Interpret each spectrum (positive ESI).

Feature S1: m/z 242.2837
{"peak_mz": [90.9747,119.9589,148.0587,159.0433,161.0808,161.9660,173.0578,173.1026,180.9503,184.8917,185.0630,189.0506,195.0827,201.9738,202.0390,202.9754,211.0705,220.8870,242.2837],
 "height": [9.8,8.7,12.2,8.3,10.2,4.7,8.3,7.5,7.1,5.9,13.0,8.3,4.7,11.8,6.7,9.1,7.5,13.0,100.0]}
Ion formula probably C16H36N+. Elutes at 12.6 min.

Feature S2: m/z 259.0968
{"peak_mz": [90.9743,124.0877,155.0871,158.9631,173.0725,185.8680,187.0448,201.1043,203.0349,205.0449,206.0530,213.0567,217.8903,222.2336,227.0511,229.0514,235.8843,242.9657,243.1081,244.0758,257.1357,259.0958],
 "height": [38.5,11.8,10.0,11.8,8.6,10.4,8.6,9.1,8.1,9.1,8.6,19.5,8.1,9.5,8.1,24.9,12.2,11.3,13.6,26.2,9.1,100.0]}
Composition C15H15O4+; not identified further. A better scan would help confirm this. Elutes at 13.0 min.

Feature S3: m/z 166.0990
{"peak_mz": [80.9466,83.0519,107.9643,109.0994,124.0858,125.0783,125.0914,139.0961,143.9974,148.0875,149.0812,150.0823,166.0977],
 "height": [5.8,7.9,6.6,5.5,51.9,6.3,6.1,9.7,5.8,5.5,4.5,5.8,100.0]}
Ion formula probably C8H12N3O+. A better scan would help confirm this. Elutes at 13.5 min.

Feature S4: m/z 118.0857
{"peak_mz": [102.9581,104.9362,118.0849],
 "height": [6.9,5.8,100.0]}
Ion formula probably C5H12NO2+. Elutes at 13.1 min.

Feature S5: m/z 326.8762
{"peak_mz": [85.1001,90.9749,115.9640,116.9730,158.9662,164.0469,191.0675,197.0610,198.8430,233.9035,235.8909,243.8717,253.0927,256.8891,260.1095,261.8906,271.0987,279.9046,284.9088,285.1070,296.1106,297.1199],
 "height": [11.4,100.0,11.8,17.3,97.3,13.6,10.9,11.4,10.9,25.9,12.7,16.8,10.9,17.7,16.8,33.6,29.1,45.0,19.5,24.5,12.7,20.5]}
Likely inorganic or metal-containing ion. A better scan would help confirm this. Elutes at 13.3 min.

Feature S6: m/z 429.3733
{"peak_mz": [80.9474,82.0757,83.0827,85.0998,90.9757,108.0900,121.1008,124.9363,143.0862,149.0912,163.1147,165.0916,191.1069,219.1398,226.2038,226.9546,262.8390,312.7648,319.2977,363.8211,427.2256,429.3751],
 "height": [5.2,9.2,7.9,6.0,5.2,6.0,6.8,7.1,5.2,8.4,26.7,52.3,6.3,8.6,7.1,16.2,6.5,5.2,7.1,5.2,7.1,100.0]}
Ion formula probably C29H49O2+. Elutes at 12.6 min.

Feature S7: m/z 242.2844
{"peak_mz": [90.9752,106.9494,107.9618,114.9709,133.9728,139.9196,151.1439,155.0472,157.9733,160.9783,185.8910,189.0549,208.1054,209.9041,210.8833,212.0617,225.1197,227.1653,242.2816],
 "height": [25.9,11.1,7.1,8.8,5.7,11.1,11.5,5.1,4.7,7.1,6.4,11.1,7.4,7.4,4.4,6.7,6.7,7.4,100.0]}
Ion formula probably C16H36N+. Elutes at 12.9 min.

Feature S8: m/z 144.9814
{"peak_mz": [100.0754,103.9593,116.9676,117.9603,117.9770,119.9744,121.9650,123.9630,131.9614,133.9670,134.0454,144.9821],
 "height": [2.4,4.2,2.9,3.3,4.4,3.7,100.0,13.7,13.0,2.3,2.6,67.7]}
Likely inorganic or metal-containing ion. Elutes at 13.3 min.

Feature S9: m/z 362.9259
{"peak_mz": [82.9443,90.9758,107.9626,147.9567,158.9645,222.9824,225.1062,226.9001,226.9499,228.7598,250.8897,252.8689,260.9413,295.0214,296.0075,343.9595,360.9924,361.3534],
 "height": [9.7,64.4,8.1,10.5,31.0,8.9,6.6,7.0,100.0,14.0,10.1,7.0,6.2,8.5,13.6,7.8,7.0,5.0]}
Likely inorganic or metal-containing ion. Elutes at 13.5 min.

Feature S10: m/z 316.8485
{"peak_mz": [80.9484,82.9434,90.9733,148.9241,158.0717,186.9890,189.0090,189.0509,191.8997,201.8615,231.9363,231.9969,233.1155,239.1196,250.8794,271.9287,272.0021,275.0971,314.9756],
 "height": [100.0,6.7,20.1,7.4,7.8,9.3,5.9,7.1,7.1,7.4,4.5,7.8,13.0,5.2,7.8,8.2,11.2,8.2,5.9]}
Likely inorganic or metal-containing ion. A better scan would help confirm this. Elutes at 13.7 min.

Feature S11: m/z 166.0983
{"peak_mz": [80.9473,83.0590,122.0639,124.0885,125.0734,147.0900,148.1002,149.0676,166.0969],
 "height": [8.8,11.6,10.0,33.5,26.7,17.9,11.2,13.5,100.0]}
Ion formula probably C8H12N3O+. A better scan would help confirm this. Elutes at 12.8 min.

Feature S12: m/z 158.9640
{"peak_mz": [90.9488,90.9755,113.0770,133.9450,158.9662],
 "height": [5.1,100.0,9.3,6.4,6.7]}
Likely salt cluster ion: C2H2O4Na3+. A better scan would help confirm this. Elutes at 13.4 min.

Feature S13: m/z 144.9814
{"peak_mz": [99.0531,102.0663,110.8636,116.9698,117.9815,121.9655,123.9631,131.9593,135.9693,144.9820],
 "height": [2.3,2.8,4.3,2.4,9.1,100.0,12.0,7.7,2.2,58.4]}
Likely inorganic or metal-containing ion. Elutes at 12.8 min.

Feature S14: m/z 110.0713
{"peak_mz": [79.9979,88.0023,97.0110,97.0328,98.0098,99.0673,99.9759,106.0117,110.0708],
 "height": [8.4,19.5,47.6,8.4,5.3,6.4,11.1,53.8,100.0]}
C5H8N3+; most likely C5H7N3 as [M+H]+. No structure assigned. Elutes at 13.3 min.

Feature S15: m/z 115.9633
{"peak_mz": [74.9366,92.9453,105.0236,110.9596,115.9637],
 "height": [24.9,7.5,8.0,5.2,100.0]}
Likely inorganic or metal-containing ion. A better scan would help confirm this. Elutes at 12.7 min.

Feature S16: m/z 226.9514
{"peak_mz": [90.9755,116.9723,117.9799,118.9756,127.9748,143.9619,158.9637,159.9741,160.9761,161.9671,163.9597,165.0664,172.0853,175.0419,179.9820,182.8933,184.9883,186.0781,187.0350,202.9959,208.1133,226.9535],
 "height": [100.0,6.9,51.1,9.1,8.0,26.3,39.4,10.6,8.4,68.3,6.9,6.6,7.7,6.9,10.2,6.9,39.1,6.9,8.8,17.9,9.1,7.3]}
Likely inorganic or metal-containing ion. Elutes at 13.2 min.

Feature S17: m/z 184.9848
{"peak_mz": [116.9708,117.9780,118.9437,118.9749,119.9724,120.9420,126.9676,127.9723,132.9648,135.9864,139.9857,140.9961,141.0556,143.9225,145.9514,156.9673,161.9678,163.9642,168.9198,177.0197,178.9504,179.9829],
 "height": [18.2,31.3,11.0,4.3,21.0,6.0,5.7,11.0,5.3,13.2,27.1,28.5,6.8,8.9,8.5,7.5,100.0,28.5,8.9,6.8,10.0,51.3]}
Likely inorganic or metal-containing ion. A better scan would help confirm this. Elutes at 12.7 min.

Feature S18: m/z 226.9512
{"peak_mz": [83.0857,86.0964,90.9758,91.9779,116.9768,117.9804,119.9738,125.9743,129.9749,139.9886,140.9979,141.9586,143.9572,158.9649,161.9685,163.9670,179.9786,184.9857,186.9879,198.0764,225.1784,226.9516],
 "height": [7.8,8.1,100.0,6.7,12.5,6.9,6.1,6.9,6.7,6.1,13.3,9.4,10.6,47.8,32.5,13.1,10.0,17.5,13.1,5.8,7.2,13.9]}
Likely inorganic or metal-containing ion. Elutes at 13.6 min.

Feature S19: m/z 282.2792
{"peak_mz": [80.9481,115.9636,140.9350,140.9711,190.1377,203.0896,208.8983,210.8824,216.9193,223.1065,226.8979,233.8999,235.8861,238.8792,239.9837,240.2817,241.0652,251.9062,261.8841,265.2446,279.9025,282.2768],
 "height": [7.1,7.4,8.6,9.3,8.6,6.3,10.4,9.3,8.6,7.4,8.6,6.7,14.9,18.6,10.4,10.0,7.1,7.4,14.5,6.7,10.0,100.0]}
Ion formula probably C18H36NO+. A better scan would help confirm this. Elutes at 13.2 min.

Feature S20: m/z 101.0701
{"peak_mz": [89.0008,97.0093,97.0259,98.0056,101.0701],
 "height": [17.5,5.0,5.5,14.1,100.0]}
Ion formula probably C4H9N2O+. A better scan would help confirm this. Elutes at 12.6 min.

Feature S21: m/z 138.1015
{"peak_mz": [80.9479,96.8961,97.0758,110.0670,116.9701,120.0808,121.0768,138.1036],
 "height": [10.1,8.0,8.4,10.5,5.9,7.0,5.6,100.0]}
Ion formula probably C7H12N3+. A better scan would help confirm this. Elutes at 13.2 min.

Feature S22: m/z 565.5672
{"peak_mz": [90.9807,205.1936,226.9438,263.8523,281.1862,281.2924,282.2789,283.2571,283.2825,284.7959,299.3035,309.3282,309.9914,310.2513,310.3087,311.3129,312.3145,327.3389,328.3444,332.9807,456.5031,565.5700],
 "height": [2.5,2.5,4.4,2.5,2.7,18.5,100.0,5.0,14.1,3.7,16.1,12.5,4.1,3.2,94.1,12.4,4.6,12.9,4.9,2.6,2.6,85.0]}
[M+H]+ of C36H72N2O2; probably N-[2-(hexadecanoylamino)ethyl]octadecanamide, CCCCCCCCCCCCCCCCCC(=O)NCCNC(=O)CCCCCCCCCCCCCCC or a near isomer. Class: Fatty Acyls. Elutes at 13.1 min.
Peak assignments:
565.5700: C36H73N2O2+ precursor
327.3389: C20H43N2O+
310.3087: C20H40NO+
309.3282: C20H41N2+
299.3035: C18H39N2O+
282.2789: C18H36NO+
281.2924: C18H37N2+
Ranked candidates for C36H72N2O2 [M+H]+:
N-[2-(hexadecanoylamino)ethyl]octadecanamide, CCCCCCCCCCCCCCCCCC(=O)NCCNC(=O)CCCCCCCCCCCCCCC 0.77
other 0.23

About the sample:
Organism or sample type: Citrus sinensis
MS platform: maXis 4G
Preparation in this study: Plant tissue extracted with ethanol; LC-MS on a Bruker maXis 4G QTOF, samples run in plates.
Strain: Ruby Red
Health: Sick
Material: Budwood
Genotype: rootstock: 897 (Cleo x Flying Dragon Trifoliate)
Hlb disease rating: 4
Dataset: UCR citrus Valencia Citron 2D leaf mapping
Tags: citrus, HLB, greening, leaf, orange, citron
